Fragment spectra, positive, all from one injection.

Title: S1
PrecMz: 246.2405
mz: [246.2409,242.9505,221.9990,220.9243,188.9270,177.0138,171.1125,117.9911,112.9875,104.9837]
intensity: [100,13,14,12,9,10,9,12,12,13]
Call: Tentative composition C14H32NO2+. This scan alone may not settle the call. tR 5.9 min.

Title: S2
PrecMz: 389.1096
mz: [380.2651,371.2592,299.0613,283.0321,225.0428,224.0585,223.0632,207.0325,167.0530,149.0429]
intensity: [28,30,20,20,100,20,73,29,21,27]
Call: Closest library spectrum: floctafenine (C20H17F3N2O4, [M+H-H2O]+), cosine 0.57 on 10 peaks; too weak to name it. No formula scored well. tR 9.1 min.

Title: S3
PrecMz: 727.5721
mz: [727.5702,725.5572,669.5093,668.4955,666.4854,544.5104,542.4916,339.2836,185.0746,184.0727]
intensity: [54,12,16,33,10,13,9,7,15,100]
ann: ["C41H80N2O6P+ (precursor)",null,null,"C38H71NO6P+ (loss of C3H9N)",null,"C36H66NO2+ (loss of C5H14NO4P)","C36H64NO2+ (loss of C5H16NO4P)",null,null,"C5H15NO4P+"]
Call: C41H80N2O6P+; most likely C41H79N2O6P as [M+H]+. No structure assigned. Likely class: Sphingolipids. Confidence 0.75. tR 11.0 min.

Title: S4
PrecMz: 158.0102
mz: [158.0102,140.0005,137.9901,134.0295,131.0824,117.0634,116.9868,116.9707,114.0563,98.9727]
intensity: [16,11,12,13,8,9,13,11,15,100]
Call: Tentative composition C2H8NO5S+. This ion alone may not settle the call. Much of the strong signal is not assigned to this ion. tR 5.2 min.

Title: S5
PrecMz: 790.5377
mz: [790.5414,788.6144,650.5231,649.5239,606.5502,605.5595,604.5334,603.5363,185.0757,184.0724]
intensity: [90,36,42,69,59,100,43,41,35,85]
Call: Tentative composition C45H77NO8P+. tR 8.1 min.

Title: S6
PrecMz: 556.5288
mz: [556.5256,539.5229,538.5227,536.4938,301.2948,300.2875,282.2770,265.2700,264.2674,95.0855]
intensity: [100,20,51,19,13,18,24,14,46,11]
ann: ["C34H70NO4+ (precursor)",null,"C34H68NO3+ (loss of H2O)",null,null,"C18H38NO2+","C18H36NO+",null,"C18H34N+","C7H11+"]
Call: A weak lead: Cer 34:0;O3, C34H69NO4, [M+H]+. Confidence 0.60. tR 11.9 min.

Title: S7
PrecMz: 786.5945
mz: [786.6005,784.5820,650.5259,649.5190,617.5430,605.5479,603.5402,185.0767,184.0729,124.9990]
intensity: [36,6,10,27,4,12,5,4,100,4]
ann: ["C44H85NO8P+ (precursor)",null,"C39H73NO4P+ (loss of C5H12O4)",null,null,"C39H73O4+ (loss of C5H12NO4P)",null,null,"C5H15NO4P+","C2H6O4P+"]
Call: Tentative composition C44H85NO8P+. Confidence 0.65. tR 9.6 min.

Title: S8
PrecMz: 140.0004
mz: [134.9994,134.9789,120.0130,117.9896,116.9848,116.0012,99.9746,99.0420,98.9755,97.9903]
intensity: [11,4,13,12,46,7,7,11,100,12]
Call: Reads as inorganic or metal-containing ion. Confidence 0.80. tR 5.0 min.

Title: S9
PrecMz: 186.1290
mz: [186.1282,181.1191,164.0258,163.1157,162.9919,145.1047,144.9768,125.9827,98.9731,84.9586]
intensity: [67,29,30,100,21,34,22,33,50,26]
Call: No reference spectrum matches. No formula scored well. tR 5.8 min.

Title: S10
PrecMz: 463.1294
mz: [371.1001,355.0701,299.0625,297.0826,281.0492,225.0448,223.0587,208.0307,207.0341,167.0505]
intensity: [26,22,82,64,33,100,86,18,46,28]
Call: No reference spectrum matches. No formula scored well. tR 10.1 min.

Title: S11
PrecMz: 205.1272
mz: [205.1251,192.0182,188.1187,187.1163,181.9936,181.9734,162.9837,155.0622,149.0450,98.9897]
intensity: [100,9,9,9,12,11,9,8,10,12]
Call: Tentative composition C10H21O2S+. This scan alone may not settle the call. tR 5.8 min.

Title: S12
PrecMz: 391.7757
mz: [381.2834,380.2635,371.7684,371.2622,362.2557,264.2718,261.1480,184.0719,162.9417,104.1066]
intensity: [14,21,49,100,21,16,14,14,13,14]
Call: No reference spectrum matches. No formula scored well. Neutral losses: HF to 371.7684. tR 10.0 min.

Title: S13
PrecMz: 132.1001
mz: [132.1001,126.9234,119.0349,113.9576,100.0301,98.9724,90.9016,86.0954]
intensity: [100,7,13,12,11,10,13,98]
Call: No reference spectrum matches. No formula scored well. Neutral losses: CH2O2 to 86.0954. tR 6.4 min.

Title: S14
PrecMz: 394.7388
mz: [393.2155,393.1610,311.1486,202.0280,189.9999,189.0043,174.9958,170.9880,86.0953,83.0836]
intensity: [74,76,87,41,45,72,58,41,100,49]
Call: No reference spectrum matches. No formula scored well. tR 11.8 min.

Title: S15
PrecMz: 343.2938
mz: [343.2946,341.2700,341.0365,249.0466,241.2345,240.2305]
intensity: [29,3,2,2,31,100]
ann: ["C19H39N2O3+ (precursor)",null,null,null,null,"C15H30NO+ (loss of C4H9NO2)"]
Call: Ion formula C19H39N2O3+; adduct and structure open. This scan alone may not settle the call. Confidence 0.93. tR 6.7 min.

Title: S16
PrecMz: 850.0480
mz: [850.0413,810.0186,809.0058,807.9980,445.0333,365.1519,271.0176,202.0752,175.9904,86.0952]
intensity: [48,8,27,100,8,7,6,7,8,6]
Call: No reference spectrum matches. No formula scored well. Neutral losses: C3H6 to 807.9980. tR 7.4 min.

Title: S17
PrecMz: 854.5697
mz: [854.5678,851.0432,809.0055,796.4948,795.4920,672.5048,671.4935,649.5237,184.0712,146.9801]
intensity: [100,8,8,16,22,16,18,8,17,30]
ann: ["C50H81NO8P+ (precursor)",null,null,"C46H71NO8P+ (loss of C4H10)","C47H72O8P+ (loss of C3H9N)","C41H71NO4P+ (loss of C9H10O4)",null,null,null,null]
Call: Tentative composition C50H81NO8P+. Confidence 0.58. tR 11.2 min.

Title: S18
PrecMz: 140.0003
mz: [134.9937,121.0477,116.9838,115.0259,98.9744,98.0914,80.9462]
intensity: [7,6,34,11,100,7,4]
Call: Reads as inorganic or metal-containing ion. Confidence 0.80. tR 6.6 min.

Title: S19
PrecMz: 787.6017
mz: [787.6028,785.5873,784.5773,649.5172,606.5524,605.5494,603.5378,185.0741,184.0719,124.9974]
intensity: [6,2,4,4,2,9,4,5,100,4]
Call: Ion formula C44H85NO8P+; adduct and structure open. Likely class: Glycerophospholipids. The selected precursor is its M+1 isotope peak. Confidence 0.95. tR 10.6 min.

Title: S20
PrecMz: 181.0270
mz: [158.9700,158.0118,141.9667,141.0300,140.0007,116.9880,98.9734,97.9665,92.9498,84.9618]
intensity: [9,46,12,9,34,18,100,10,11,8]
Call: Probably not a sample metabolite as such: calcium adduct ion, CaC6H9N2O2+. Confidence 0.89. tR 4.6 min.

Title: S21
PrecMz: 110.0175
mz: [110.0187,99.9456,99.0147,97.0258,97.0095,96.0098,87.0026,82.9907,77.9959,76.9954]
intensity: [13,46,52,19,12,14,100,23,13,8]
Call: Probably not a sample metabolite as such: magnesium adduct ion, MgC2H7O2Na+. Confidence 0.81. tR 5.5 min.

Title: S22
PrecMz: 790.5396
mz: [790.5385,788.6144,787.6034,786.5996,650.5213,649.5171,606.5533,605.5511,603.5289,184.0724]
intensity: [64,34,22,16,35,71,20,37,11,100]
ann: ["C45H77NO8P+ (precursor)",null,null,null,null,"C43H69O4+ (loss of C2H8NO4P)",null,"C39H73O4+ (loss of C6H4NO4P)",null,"C5H15NO4P+"]
Call: Tentative composition C45H77NO8P+. This scan alone may not settle the call. Confidence 0.90. tR 9.4 min.

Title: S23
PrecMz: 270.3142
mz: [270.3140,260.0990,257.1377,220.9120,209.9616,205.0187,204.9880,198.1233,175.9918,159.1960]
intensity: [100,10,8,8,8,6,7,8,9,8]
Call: Tentative composition C18H40N+. This scan alone may not settle the call. tR 7.9 min.

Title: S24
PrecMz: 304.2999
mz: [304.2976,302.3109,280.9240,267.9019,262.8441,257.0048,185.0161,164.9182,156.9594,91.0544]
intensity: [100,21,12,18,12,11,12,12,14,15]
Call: Tentative composition C21H38N+. This scan alone may not settle the call. tR 8.2 min.

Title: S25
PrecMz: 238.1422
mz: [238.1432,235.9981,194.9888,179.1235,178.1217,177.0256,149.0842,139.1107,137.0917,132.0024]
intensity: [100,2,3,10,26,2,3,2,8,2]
ann: ["C13H20NO3+ (precursor)",null,null,null,"C11H16NO+ (loss of C2H4O2)",null,null,"C9H15O+ (loss of C4H5NO2)",null,null]
Call: C13H20NO3+; most likely C13H19NO3 as [M+H]+. No structure assigned. This scan alone may not settle the call. Confidence 0.70. tR 6.3 min.

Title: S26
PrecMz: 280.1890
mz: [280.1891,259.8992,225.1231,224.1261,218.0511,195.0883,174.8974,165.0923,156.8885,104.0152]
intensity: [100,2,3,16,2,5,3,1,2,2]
ann: ["C16H26NO3+ (precursor)",null,null,"C12H18NO3+ (loss of C4H8)",null,null,null,null,null,null]
Call: Tentative composition C16H26NO3+. This scan alone may not settle the call. Confidence 0.71. tR 8.3 min.
Candidates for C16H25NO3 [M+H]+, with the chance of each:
Axomadol, COc1cccc(C2(O)CC(O)CCC2CN(C)C)c1 (19%)
something else (81%)

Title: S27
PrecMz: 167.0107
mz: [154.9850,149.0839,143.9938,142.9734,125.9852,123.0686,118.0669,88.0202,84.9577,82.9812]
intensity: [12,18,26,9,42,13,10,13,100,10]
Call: Reads as inorganic or metal-containing ion. Confidence 0.80. tR 4.5 min.

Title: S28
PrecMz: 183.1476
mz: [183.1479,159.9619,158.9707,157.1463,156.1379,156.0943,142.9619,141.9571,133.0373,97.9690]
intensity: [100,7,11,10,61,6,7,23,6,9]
ann: ["C10H19N2O+ (precursor)",null,null,null,"C9H18NO+ (loss of HCN)",null,null,null,null,null]
Call: C10H19N2O+; most likely C10H18N2O as [M+H]+. No structure assigned. This scan alone may not settle the call. Confidence 0.90. tR 5.3 min.

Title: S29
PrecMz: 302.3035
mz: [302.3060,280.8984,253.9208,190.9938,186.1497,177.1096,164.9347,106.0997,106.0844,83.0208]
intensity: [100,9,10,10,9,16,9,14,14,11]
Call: Tentative composition C18H40NO2+. This scan alone may not settle the call. tR 7.6 min.

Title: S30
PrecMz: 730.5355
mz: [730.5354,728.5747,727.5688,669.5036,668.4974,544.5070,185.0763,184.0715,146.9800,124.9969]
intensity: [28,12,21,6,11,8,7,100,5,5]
ann: ["C40H77NO8P+ (precursor)",null,null,null,"C38H71NO6P+ (loss of C2H6O2)","C36H66NO2+ (loss of C4H11O6P)",null,"C5H15NO4P+",null,null]
Call: C40H77NO8P+; most likely C40H76NO8P as [M+H]+. No structure assigned. Likely class: Glycerophospholipids. Confidence 0.84. tR 10.9 min.

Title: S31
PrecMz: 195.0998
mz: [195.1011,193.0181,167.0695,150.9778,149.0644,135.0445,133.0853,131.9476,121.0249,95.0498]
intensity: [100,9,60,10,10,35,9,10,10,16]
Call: Tentative composition C11H15O3+. This scan alone may not settle the call. tR 7.4 min.

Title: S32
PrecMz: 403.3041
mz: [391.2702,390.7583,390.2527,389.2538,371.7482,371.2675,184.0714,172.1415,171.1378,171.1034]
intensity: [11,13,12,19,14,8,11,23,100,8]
ann: [null,null,null,null,null,null,null,null,"C10H19O2+",null]
Call: [M+H]+ of C22H42O6; a weak lead is Triethylene glycol bis(2-ethylhexanoate), CCCCC(CC)C(=O)OCCOCCOCCOC(=O)C(CC)CCCC or something close to it. Confidence 0.58. tR 10.6 min.
Candidates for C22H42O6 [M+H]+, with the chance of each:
Triethylene glycol bis(2-ethylhexanoate), CCCCC(CC)C(=O)OCCOCCOCCOC(=O)C(CC)CCCC (14%)
something else (86%)

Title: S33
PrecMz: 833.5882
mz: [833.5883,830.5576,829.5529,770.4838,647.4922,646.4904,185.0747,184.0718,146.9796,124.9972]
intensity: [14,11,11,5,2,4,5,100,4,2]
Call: Probably PC 40:7, C48H82NO8P, as [M+H]+. The selected precursor is its M+1 isotope peak. Confidence 0.88. tR 11.2 min.

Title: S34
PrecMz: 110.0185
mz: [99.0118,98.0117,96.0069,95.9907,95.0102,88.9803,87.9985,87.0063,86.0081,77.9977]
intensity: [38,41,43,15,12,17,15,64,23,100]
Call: Probably not a sample metabolite as such: magnesium adduct ion, MgC2H7O2Na+. Confidence 0.81. tR 6.5 min.

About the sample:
Mass spectrometer: maXis
This injection: run type: blank
Title: CalTech murine model autism study
